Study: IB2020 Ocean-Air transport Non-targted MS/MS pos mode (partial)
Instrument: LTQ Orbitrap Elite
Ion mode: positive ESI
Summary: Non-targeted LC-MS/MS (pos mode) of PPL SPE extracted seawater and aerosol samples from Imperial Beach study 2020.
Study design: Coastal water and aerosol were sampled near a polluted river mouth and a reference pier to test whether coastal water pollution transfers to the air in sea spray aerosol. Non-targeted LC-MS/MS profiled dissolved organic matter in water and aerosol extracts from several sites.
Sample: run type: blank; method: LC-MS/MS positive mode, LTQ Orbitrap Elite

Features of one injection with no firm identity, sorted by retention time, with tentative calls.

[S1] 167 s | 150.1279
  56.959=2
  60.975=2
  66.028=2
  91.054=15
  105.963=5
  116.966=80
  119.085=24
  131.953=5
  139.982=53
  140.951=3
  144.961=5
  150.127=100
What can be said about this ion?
The ion is C10H16N+. A better scan would help confirm this.

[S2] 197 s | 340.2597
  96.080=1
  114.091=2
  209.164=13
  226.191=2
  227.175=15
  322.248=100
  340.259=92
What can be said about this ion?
Likely O=C1CCCCCNC(=O)CCCCCNC(=O)CCCCCN1 (C18H33N3O3, [M+H]+). Likely class: Lactams.
Candidates for C18H33N3O3 [M+H]+, with the chance of each: O=C1CCCCCNC(=O)CCCCCNC(=O)CCCCCN1: 75% | other: 25%
Assigned peaks: m/z 209.164 C12H21N2O+ | m/z 227.175 C12H23N2O2+ | m/z 322.248 C18H32N3O2+ (H2O lost) | m/z 340.259 C18H34N3O3+ precursor

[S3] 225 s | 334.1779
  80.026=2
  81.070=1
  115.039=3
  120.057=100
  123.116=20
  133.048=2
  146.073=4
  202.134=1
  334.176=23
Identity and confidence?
Likely formula C16H28ClNO4 ([M+H]+, ion C16H29ClNO4+).
Candidates for C16H28ClNO4 [M+H]+, with the chance of each: CC1(C)CC(OC(=O)CCCC(=O)O)CC(C)(C)N1CCCl (in silico): 14% | other: 86%
Assigned peaks: m/z 120.057 C5H11ClN+ | m/z 123.116 C9H15+ | m/z 334.176 C16H29ClNO4+ precursor

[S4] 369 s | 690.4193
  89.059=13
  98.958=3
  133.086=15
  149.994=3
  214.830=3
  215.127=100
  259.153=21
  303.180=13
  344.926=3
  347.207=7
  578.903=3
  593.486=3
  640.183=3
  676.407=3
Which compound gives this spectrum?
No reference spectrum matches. Tentative formulas, best first: C38H60NO10+ (64% of fragment height).

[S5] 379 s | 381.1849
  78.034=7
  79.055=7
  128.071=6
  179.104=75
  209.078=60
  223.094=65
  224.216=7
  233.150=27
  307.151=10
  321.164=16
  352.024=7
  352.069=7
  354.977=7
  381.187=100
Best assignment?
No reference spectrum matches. No formula scored well. Mass differences fit C2H4O2 to 321.164.

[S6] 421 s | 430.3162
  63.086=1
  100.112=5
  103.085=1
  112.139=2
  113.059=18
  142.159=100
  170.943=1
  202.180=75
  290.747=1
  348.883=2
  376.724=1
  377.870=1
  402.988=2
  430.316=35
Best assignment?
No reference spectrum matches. Tentative formulas, best first: C23H44NO6+ (60% of fragment height). Top candidate: [M+H]+ of C23H43NO6. Under C23H44NO6+: fragment formulas: 202.180 C11H24NO2+, 142.159 C9H20N+, 113.059 C6H9O2+, 100.112 C6H14N+.

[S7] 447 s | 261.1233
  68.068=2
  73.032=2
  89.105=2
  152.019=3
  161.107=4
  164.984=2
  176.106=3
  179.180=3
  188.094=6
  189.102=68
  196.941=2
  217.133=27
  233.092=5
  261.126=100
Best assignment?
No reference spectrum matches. Tentative formulas, best first: C14H17N2O3+ (57% of fragment height). Top candidate: [M+H]+ of C14H16N2O3. Under C14H17N2O3+: assigned ions: 233.092 C12H13N2O3+, 217.133 C13H17N2O+, 189.102 C11H13N2O+, 176.106 C11H14NO+, 161.107 C10H13N2+. Mass differences fit CO2 to 217.133.

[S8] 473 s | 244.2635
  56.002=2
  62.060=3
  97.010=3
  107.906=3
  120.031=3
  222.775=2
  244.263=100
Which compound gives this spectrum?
Tentative composition C15H34NO+.

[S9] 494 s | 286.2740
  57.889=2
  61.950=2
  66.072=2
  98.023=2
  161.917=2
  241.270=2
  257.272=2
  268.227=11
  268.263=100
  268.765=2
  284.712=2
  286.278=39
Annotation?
Likely formula C17H35NO2 ([M+H]+, ion C17H36NO2+).
Assigned peaks: m/z 268.263 C17H34NO+ (H2O lost)

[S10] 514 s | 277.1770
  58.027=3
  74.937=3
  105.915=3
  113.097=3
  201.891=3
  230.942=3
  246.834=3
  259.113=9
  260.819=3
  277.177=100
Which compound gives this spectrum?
Tentative composition C15H26NaO3+.

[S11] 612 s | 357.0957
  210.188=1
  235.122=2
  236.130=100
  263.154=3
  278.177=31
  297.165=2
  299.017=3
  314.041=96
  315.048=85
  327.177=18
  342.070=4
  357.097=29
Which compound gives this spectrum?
Tentative composition C19H22BrN2+.
Assigned peaks: m/z 236.130 C16H16N2+• | m/z 278.177 C19H22N2+• | m/z 314.041 C16H15BrN2+• | m/z 315.048 C16H16BrN2+ (C3H6 lost) | m/z 357.097 C19H22BrN2+ precursor

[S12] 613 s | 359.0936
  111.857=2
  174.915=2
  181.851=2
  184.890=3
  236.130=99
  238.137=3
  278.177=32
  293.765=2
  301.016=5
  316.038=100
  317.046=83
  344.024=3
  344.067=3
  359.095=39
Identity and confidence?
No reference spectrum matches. Tentative formulas, best first: C22H16ClN2O+ (55% of fragment height). Mass differences fit C3H6 to 317.046.

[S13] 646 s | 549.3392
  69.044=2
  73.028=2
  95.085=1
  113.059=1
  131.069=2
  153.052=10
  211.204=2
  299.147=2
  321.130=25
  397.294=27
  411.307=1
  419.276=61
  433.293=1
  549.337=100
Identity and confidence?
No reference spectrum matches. No formula scored well.

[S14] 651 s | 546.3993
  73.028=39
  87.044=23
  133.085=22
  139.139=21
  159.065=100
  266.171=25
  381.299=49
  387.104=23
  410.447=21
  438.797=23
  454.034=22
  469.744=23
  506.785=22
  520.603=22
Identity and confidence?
Tentative composition C29H56NO8+. The call may need more than this one scan.

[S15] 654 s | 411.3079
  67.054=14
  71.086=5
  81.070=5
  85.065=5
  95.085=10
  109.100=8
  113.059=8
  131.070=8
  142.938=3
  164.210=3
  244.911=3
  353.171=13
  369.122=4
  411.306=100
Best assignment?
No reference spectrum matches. No formula scored well.
